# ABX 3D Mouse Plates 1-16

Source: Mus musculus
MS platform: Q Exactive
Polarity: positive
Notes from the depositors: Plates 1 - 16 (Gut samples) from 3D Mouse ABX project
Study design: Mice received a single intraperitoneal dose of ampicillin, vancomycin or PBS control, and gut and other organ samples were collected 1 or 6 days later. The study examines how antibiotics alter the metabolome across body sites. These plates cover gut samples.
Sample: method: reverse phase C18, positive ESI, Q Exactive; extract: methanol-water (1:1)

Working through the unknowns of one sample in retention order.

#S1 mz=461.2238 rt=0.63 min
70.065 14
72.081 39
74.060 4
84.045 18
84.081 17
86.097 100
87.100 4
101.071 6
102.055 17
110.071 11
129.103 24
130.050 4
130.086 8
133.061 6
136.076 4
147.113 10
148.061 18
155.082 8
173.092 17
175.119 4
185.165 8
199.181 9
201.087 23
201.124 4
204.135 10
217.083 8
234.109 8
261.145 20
C19H33N4O9+; most likely C19H32N4O9 as [M+H]+. No structure assigned. A better scan would help confirm this. Estimated probability 0.85.
Annotated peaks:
  261.145 = C11H21N2O5+
  234.109 = C8H16N3O5+
  217.083 = C8H13N2O5+
  204.135 = C8H18N3O3+
  201.087 = C8H13N2O4+
  199.181 = C11H23N2O+
  185.165 = C10H21N2O+
  173.092 = C7H13N2O3+
  155.082 = C7H11N2O2+
  148.061 = C5H10NO4+
  147.113 = C6H15N2O2+
  136.076 = C8H10NO+
  133.061 = C4H9N2O3+
  130.086 = C6H12NO2+
  129.103 = C6H13N2O+
  110.071 = C5H8N3+
  102.055 = C4H8NO2+
  101.071 = C4H9N2O+
  86.097 = C5H12N+
  84.081 = C5H10N+
  84.045 = C4H6NO+
  74.060 = C3H8NO+
  72.081 = C4H10N+
  70.065 = C4H8N+

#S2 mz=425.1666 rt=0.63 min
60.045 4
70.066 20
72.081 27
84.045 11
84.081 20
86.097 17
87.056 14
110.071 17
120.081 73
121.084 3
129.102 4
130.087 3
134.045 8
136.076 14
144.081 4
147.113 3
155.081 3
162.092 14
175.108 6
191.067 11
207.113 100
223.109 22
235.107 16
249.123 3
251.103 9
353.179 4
C18H25N4O8+; most likely C18H24N4O8 as [M+H]+. No structure assigned. A better scan would help confirm this. Estimated probability 0.91.
Chance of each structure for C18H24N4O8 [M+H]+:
  Asn-Glu-Tyr, NC(=O)CC(N)C(=O)NC(CCC(=O)O)C(=O)NC(Cc1ccc(O)cc1)C(=O)O 0.45
  not listed 0.55
Annotated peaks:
  251.103 = C12H15N2O4+
  235.107 = C12H15N2O3+
  223.109 = C11H15N2O3+
  207.113 = C11H15N2O2+
  191.067 = C6H11N2O5+
  175.108 = C7H15N2O3+
  162.092 = C10H12NO+
  136.076 = C8H10NO+
  134.045 = C4H8NO4+
  129.102 = C6H13N2O+
  120.081 = C8H10N+
  110.071 = C5H8N3+
  87.056 = C3H7N2O+
  86.097 = C5H12N+
  84.081 = C5H10N+
  84.045 = C4H6NO+
  72.081 = C4H10N+
  70.066 = C4H8N+

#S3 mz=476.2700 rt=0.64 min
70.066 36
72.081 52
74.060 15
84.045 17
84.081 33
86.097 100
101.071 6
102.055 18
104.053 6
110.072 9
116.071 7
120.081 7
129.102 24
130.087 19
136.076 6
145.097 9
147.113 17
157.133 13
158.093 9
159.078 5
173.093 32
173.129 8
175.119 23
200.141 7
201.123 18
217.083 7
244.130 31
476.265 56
By mass alone: 147.113 C6H15N2O2+, 145.097 C6H13N2O2+, 136.076 C8H10NO+, 130.087 C6H12NO2+, 129.102 C6H13N2O+, 120.081 C8H10N+, 116.071 C5H10NO2+, 102.055 C4H8NO2+, 101.071 C4H9N2O+, 86.097 C5H12N+, 84.081 C5H10N+, 84.045 C4H6NO+, 74.060 C3H8NO+, 72.081 C4H10N+, 70.066 C4H8N+. Possible markers: 86.097 (leucine or isoleucine immonium), 84.081 (lysine or pipecolate immonium), 84.045 (glutamate or glutamine fragment). No formula scored well. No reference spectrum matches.
